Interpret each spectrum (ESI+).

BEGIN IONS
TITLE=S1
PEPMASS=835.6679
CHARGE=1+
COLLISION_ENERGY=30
86.0968 69 C5H12N+
89.0601 20
120.0078 7
133.0856 15
146.9814 54 C2H5NaO4P+
181.2329 6
236.1947 7
320.0135 7
324.0182 8
425.7259 7
559.2656 8
642.6818 8
652.5992 100 C42H79NNaO2+
700.3531 15
END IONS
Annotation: Probably SM 42:2;O2, C47H93N2O6P, as [M+Na]+. Another ion of the same compound would help confirm this. Elutes at 15.7 min.

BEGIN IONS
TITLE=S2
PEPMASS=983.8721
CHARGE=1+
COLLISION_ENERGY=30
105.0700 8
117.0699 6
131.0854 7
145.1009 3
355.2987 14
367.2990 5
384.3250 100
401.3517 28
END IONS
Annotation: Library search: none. No confident formula. Small ions: 131.0854 C10H11+, 117.0699 C9H9+, 105.0700 C8H9+. Elutes at 15.7 min.

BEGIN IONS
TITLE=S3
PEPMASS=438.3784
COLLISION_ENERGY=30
50.0708 6
51.0766 6
56.9431 5
62.0141 6
89.0600 100
91.0546 9 C7H7+
126.0880 7
127.0862 6
133.0858 80
140.9164 6
177.1115 10
239.1484 20 C10H23O6+
END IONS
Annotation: Likely formula C23H48O6 ([M+NH4]+, ion C23H52NO6+). Elutes at 15.7 min.
Candidates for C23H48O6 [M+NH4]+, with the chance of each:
13% 2-[2-[2-[2-(2-tridecoxyethoxy)ethoxy]ethoxy]ethoxy]ethanol, CCCCCCCCCCCCCOCCOCCOCCOCCOCCO
8% CCCCCCCCCCCC(C)OCCOCCOCCOCCOCCO (in silico)
3% CCCCCCCC(CCCCC)OCCOCCOCCOCCOCCO
76% something else

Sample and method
Acquired on: Thermo Q Exactive HF-X Orbitrap
Method: reversed phase C30, polarity switching
Run type: pooled QC
Sample: sec fraction: QC Pool; sample source: Plasma VLDL Fraction; material: Blood (plasma)
Dataset: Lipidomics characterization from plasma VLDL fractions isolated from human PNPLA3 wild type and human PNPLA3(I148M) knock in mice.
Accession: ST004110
